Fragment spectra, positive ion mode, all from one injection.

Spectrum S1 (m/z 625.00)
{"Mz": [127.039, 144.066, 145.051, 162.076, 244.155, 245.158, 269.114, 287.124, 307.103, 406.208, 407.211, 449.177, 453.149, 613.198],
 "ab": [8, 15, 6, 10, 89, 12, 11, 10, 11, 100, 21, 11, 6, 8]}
Likely inorganic or metal-containing ion. A better scan would help confirm this. (p = 0.78). Elutes at 2.2 min.

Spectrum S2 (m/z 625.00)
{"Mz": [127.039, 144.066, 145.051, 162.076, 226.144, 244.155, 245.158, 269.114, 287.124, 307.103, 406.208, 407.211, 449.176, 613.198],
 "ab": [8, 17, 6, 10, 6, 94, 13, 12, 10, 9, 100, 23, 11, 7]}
Likely inorganic or metal-containing ion. A better scan would help confirm this. (p = 0.78). Elutes at 2.2 min.

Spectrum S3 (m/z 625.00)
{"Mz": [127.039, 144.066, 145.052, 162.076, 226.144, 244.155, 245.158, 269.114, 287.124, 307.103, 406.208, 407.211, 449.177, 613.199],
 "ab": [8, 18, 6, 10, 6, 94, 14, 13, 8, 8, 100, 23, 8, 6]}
Likely inorganic or metal-containing ion. A better scan would help confirm this. (p = 0.78). Elutes at 2.2 min.

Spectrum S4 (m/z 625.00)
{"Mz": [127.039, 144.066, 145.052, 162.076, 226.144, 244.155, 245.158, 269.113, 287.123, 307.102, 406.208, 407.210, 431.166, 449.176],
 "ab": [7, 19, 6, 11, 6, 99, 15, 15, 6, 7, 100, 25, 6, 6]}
Likely inorganic or metal-containing ion. A better scan would help confirm this. (p = 0.78). Elutes at 2.2 min.

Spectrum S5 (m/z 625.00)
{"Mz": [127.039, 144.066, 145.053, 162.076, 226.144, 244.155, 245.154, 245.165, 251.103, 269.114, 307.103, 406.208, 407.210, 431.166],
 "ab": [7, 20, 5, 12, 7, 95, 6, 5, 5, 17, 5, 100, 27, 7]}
Likely inorganic or metal-containing ion. A better scan would help confirm this. (p = 0.78). Elutes at 2.2 min.

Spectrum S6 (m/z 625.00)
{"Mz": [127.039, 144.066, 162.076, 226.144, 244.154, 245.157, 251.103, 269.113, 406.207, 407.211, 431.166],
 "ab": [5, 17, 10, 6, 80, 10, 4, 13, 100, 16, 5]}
Likely inorganic or metal-containing ion. A better scan would help confirm this. (p = 0.78). Elutes at 2.2 min.

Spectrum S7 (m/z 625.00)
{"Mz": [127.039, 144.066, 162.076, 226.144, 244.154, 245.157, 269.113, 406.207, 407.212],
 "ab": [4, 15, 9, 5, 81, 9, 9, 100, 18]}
Likely inorganic or metal-containing ion. A better scan would help confirm this. (p = 0.78). Elutes at 2.2 min.

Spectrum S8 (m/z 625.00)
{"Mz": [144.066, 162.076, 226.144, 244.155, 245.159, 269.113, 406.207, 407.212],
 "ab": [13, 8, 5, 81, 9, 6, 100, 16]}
Likely inorganic or metal-containing ion. A better scan would help confirm this. (p = 0.78). Elutes at 2.2 min.

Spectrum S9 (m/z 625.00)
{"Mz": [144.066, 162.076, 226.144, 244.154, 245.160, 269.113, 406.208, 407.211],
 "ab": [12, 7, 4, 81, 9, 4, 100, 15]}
Likely inorganic or metal-containing ion. A better scan would help confirm this. (p = 0.78). Elutes at 2.2 min.

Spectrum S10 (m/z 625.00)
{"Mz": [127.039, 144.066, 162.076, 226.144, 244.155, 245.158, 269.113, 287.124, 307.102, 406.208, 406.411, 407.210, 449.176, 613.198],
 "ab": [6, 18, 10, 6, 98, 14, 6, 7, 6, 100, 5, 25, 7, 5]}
Likely inorganic or metal-containing ion. A better scan would help confirm this. (p = 0.78). Elutes at 2.3 min.

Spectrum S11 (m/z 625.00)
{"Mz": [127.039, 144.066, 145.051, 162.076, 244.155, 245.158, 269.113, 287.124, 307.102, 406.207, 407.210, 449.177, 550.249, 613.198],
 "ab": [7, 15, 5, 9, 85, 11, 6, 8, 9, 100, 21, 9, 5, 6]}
Likely inorganic or metal-containing ion. A better scan would help confirm this. (p = 0.78). Elutes at 2.3 min.

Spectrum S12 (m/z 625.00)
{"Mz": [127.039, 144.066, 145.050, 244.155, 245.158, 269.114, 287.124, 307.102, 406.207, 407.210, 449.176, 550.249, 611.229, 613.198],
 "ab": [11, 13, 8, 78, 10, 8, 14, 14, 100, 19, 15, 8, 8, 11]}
Likely inorganic or metal-containing ion. A better scan would help confirm this. (p = 0.78). Elutes at 2.3 min.

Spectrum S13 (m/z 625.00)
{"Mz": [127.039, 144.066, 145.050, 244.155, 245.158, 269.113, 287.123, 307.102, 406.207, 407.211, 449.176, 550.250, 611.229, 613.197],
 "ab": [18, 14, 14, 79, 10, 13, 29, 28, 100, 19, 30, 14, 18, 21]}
Likely inorganic or metal-containing ion. A better scan would help confirm this. (p = 0.78). Elutes at 2.3 min.

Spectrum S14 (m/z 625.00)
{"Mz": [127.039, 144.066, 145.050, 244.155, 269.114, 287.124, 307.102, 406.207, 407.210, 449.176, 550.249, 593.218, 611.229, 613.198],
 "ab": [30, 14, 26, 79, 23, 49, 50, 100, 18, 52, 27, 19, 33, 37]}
Likely inorganic or metal-containing ion. A better scan would help confirm this. (p = 0.78). Elutes at 2.3 min.

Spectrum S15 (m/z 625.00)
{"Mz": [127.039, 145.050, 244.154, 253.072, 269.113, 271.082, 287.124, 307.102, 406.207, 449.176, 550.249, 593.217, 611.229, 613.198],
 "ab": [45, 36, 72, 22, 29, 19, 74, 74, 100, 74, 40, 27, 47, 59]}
Likely inorganic or metal-containing ion. A better scan would help confirm this. (p = 0.78). Elutes at 2.3 min.

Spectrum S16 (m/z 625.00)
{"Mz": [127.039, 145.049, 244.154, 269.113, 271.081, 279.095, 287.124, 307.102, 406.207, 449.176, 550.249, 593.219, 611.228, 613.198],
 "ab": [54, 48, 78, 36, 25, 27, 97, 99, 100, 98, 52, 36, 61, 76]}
Likely inorganic or metal-containing ion. A better scan would help confirm this. (p = 0.78). Elutes at 2.3 min.

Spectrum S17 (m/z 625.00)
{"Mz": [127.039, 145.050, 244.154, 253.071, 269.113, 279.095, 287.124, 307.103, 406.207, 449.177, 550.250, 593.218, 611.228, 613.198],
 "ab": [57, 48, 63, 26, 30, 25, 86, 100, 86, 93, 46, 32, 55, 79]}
Likely inorganic or metal-containing ion. A better scan would help confirm this. (p = 0.78). Elutes at 2.3 min.

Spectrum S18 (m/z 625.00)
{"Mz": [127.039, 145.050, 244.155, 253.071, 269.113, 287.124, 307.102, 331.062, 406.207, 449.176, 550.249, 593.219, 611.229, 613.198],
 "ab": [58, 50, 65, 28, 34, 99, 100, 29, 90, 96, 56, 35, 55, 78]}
Likely inorganic or metal-containing ion. A better scan would help confirm this. (p = 0.78). Elutes at 2.3 min.

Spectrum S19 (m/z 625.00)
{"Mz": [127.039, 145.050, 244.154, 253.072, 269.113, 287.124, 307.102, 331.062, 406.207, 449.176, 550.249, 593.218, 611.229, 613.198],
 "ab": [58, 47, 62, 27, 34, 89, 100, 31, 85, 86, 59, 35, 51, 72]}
Likely inorganic or metal-containing ion. A better scan would help confirm this. (p = 0.78). Elutes at 2.3 min.

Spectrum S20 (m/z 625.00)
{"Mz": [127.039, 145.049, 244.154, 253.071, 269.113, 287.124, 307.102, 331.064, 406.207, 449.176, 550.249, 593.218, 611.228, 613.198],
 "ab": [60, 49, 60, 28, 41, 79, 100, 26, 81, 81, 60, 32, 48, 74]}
Likely inorganic or metal-containing ion. A better scan would help confirm this. (p = 0.78). Elutes at 2.3 min.

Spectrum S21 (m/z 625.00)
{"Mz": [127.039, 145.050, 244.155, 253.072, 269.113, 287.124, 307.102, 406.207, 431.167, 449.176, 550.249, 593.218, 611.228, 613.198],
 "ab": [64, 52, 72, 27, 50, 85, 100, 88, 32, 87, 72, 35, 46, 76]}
Likely inorganic or metal-containing ion. A better scan would help confirm this. (p = 0.78). Elutes at 2.3 min.

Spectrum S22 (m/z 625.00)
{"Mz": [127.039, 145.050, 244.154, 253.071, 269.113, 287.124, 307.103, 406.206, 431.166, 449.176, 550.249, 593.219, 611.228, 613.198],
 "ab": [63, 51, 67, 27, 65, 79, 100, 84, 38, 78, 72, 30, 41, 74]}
Likely inorganic or metal-containing ion. A better scan would help confirm this. (p = 0.78). Elutes at 2.3 min.

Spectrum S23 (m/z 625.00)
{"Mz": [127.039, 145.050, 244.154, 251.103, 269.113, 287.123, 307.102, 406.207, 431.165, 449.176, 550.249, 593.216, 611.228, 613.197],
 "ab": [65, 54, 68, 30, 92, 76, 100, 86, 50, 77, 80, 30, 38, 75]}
Likely inorganic or metal-containing ion. A better scan would help confirm this. (p = 0.78). Elutes at 2.3 min.

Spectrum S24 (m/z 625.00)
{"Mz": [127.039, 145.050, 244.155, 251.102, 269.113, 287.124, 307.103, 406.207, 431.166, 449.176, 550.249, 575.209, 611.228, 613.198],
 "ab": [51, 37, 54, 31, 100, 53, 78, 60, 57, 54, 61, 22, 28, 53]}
Likely inorganic or metal-containing ion. A better scan would help confirm this. (p = 0.78). Elutes at 2.3 min.

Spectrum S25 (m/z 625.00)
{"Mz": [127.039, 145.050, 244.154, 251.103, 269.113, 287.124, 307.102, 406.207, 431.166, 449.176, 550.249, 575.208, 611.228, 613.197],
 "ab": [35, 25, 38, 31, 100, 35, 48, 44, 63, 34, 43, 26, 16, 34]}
Likely inorganic or metal-containing ion. A better scan would help confirm this. (p = 0.78). Elutes at 2.3 min.

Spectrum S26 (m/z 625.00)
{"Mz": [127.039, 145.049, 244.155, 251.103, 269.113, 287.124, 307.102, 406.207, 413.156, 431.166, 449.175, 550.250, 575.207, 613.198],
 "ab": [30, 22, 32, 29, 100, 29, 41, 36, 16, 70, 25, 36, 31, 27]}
Likely inorganic or metal-containing ion. A better scan would help confirm this. (p = 0.78). Elutes at 2.3 min.

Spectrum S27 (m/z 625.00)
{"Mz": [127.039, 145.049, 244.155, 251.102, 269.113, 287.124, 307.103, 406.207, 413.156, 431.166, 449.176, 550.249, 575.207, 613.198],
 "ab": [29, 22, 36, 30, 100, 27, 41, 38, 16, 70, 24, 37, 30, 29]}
Likely inorganic or metal-containing ion. A better scan would help confirm this. (p = 0.78). Elutes at 2.3 min.

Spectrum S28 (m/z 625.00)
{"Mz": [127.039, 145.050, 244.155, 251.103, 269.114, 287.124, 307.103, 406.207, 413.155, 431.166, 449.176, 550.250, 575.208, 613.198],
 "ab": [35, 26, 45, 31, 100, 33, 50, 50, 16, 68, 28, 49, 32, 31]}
Likely inorganic or metal-containing ion. A better scan would help confirm this. (p = 0.78). Elutes at 2.3 min.

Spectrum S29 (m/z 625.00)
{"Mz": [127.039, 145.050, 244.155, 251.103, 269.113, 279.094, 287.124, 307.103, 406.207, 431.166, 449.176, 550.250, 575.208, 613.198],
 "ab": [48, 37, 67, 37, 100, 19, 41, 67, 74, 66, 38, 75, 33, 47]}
Likely inorganic or metal-containing ion. A better scan would help confirm this. (p = 0.78). Elutes at 2.3 min.

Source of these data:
Source given for the study: cover crops
Preparation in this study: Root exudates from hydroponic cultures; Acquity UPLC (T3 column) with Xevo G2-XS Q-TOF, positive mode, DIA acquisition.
Material: root exudate
Method: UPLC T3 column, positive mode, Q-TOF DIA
Setting: hydroponic
Study: CoverCrop RootExudates LCMS/MS DIA
Keywords: cover crops, root exudates
Accession: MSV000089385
